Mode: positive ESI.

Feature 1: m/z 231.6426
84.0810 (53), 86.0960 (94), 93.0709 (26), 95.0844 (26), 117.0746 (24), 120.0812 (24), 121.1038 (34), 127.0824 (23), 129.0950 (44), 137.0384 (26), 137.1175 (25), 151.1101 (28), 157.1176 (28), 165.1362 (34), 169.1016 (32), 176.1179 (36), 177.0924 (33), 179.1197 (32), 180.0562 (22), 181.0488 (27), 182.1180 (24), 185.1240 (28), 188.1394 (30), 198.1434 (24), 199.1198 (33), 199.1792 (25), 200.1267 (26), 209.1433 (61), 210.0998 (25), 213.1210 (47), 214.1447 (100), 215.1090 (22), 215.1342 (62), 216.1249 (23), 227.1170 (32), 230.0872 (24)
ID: Unassigned. RT 2.6 min.

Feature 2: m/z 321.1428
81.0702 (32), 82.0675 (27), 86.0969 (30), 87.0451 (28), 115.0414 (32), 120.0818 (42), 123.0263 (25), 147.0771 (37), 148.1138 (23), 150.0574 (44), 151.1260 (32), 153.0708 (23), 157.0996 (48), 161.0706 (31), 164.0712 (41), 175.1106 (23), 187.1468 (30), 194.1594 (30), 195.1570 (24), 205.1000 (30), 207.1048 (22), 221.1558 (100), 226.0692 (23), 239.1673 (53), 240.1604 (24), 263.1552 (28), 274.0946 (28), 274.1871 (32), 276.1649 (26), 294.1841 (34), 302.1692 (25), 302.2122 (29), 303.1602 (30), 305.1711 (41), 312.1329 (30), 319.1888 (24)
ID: Best ion formula, uncertain: C16H21N2O5+. The call may need more than this one scan. RT 2.6 min.

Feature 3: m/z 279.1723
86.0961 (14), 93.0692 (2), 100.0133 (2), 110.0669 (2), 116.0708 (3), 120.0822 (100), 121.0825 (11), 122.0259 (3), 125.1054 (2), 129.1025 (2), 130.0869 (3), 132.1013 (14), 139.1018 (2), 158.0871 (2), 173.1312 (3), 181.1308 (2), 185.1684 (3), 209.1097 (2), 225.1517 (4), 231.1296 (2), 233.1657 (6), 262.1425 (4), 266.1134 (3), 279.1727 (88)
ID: Tentatively H-Phe-Leu-OH, CC(C)CC(NC(=O)C(N)Cc1ccccc1)C(=O)O or a related isomer (C15H22N2O3, [M+H]+). RT 2.6 min.
Annotated peaks: 279.1727: C15H23N2O3+ (precursor); 233.1657: C14H21N2O+ (loss of CH2O2); 132.1013: C6H14NO2+; 120.0822: C8H10N+; 86.0961: C5H12N+

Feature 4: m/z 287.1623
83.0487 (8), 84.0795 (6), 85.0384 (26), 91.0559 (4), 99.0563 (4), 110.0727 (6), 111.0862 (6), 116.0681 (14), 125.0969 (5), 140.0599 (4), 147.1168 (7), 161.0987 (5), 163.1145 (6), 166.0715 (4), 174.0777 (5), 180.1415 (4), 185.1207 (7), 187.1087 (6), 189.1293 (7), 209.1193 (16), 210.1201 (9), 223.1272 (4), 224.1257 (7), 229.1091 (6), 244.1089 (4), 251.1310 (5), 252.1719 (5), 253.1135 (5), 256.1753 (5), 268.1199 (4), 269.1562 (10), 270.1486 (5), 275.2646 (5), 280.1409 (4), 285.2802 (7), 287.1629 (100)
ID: Fragments with one fitting formula: 99.0563 C4H7N2O+, 85.0384 C3H5N2O+, 84.0795 C5H10N+. Possible markers: 84.0795 (lysine or pipecolate immonium). RT 2.6 min.

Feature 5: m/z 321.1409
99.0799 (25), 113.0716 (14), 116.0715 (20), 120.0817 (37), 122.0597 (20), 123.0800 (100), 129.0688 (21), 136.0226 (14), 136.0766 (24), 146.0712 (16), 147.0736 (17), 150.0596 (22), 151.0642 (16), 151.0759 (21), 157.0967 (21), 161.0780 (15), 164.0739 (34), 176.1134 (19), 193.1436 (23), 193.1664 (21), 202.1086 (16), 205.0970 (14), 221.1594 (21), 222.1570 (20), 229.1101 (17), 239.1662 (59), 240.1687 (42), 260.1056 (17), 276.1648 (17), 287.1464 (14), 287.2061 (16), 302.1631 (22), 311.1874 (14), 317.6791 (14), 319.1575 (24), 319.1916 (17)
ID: Fragments with one fitting formula: 116.0715 C5H10NO2+, 113.0716 C5H9N2O+. RT 2.6 min.

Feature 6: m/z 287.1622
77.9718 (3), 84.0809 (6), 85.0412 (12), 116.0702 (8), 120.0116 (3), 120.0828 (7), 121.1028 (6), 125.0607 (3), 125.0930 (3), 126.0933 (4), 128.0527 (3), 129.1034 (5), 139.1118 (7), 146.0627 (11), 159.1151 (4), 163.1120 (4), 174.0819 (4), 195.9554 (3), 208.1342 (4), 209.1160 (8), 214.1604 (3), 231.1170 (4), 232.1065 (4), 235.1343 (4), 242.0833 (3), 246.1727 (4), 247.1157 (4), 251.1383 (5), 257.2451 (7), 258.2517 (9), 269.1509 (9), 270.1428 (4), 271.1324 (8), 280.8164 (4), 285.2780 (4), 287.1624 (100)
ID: Precursor loses H2O to 269.1509, C6H6 to 209.1160, C8H13NO5 to 84.0809. Fragments with one fitting formula: 129.1034 C6H13N2O+, 116.0702 C5H10NO2+, 85.0412 C3H5N2O+, 84.0809 C5H10N+. Possible markers: 84.0809 (lysine or pipecolate immonium). RT 2.6 min.

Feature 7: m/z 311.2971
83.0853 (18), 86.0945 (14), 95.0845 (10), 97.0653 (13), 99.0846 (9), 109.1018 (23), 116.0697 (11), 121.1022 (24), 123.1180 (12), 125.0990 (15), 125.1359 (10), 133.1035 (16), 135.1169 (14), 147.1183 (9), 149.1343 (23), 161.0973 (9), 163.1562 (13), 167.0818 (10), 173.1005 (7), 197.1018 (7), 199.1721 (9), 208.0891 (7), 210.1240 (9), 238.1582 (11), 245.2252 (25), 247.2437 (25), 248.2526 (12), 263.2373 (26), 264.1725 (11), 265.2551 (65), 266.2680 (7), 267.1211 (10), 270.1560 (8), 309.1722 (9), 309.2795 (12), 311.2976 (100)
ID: Precursor loses C2H6O to 265.2551. Fragments with one fitting formula: 123.1180 C9H15+, 109.1018 C8H13+, 83.0853 C6H11+. RT 2.6 min.

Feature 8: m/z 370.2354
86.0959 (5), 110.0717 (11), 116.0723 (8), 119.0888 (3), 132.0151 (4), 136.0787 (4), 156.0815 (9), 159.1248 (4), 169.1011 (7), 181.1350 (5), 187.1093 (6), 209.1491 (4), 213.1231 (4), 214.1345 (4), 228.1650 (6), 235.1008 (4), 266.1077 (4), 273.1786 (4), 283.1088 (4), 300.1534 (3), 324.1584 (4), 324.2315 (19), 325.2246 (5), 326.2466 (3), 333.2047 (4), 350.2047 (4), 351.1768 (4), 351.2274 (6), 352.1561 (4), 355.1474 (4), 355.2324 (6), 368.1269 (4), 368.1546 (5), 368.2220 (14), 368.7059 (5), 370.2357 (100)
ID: Best ion formula, uncertain: C18H32N3O5+. This scan alone may not settle the call. RT 2.6 min.

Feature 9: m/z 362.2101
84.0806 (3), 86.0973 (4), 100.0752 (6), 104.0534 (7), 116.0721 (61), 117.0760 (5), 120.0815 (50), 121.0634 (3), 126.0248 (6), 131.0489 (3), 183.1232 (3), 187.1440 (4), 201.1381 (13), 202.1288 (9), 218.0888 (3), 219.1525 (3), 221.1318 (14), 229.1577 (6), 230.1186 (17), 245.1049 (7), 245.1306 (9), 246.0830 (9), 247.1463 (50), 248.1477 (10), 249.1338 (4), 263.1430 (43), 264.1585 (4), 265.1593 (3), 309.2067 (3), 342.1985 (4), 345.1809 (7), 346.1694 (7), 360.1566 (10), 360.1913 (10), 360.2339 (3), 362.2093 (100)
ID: Tentatively Val-Phe-Pro, CC(C)C(N)C(=O)NC(Cc1ccccc1)C(=O)N1CCCC1C(=O)O or a related isomer (C19H27N3O4, [M+H]+). RT 2.6 min.
Annotated peaks: 362.2093: C19H28N3O4+ (precursor); 345.1809: C19H25N2O4+ (loss of NH3); 264.1585: C15H22NO3+ (loss of C4H6N2O); 247.1463: C14H19N2O2+; 245.1306: C14H17N2O2+; 230.1186: C14H16NO2+; 229.1577: C16H21O+; 221.1318: C17H17+; 201.1381: C13H17N2+; 187.1440: C9H19N2O2+; 131.0489: C9H7O+; 120.0815: C8H10N+; 116.0721: C5H10NO2+; 100.0752: C5H10NO+; 86.0973: C5H12N+; 84.0806: C5H10N+

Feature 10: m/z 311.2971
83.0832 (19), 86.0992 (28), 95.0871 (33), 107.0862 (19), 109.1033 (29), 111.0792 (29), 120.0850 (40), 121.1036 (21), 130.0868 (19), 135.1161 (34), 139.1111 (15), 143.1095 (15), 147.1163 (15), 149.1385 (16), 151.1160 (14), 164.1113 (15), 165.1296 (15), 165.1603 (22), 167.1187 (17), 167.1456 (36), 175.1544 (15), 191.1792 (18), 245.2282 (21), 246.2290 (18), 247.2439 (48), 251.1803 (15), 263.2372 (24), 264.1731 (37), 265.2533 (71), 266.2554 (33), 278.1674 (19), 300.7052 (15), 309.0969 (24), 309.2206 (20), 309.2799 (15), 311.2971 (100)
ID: The ion is C20H39O2+. This scan alone may not settle the call. RT 2.6 min.

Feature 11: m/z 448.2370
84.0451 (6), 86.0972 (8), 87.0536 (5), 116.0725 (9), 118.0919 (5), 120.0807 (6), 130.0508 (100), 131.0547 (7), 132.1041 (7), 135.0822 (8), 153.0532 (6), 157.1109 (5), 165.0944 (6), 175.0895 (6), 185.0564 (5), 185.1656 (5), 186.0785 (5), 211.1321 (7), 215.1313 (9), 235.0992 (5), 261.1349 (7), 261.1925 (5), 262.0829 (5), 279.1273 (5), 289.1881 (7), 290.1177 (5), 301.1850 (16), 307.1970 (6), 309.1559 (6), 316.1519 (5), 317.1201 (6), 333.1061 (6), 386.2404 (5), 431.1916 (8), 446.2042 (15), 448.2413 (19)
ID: Fragments with one fitting formula: 87.0536 C3H7N2O+, 86.0972 C5H12N+, 84.0451 C4H6NO+. RT 2.6 min.

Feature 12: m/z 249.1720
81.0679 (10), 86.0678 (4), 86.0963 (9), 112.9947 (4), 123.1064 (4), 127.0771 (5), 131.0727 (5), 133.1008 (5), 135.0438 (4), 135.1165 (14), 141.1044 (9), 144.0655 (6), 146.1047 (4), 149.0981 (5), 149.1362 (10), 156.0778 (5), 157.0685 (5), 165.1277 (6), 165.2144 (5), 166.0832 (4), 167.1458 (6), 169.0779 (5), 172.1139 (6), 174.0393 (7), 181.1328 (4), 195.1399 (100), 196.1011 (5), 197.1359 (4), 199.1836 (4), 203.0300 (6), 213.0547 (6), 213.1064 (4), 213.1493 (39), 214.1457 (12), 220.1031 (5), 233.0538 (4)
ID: Precursor loses 2 H2O to 213.1493, 3 H2O to 195.1399. Fragments with one fitting formula: 86.0963 C5H12N+. RT 2.7 min.

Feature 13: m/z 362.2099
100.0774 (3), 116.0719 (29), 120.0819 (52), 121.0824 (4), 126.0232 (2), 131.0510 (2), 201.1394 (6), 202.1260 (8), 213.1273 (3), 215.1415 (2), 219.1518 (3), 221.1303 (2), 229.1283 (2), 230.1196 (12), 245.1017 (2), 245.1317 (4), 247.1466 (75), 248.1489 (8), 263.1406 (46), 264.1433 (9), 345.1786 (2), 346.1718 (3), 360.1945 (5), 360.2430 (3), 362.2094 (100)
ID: The ion is C19H28N3O4+. RT 2.7 min.
Annotated peaks: 362.2094: C19H28N3O4+ (precursor); 263.1406: C14H19N2O3+ (loss of C5H9NO); 230.1196: C14H16NO2+; 201.1394: C13H17N2+; 120.0819: C8H10N+; 116.0719: C5H10NO2+

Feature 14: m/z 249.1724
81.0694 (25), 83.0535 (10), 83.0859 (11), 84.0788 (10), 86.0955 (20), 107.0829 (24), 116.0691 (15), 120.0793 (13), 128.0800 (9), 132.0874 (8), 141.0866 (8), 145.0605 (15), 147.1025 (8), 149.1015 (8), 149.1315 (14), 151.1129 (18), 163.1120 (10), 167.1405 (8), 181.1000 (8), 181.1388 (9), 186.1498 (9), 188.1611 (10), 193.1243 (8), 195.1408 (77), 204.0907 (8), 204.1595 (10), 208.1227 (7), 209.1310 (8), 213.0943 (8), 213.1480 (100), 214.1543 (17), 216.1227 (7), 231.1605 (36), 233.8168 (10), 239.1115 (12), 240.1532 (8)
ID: Precursor loses H2O to 231.1605, 3 H2O to 195.1408. Fragments with one fitting formula: 86.0955 C5H12N+, 83.0859 C6H11+. Possible markers: 86.0955 (leucine or isoleucine immonium). RT 2.7 min.

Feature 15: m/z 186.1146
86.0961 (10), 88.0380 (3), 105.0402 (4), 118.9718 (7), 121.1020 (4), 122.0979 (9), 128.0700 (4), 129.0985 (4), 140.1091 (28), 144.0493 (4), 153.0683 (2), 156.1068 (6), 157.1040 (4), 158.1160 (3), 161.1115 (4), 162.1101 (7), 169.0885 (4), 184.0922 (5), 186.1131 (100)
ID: The ion is C9H16NO3+. This scan alone may not settle the call. RT 2.7 min.

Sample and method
Sample origin: Mus musculus
Mass spectrometer: maXis
Preparation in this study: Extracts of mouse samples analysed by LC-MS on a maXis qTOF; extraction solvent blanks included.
Sample metadata: model: MUP-uPA; genotype: Cd8a knockout
Study: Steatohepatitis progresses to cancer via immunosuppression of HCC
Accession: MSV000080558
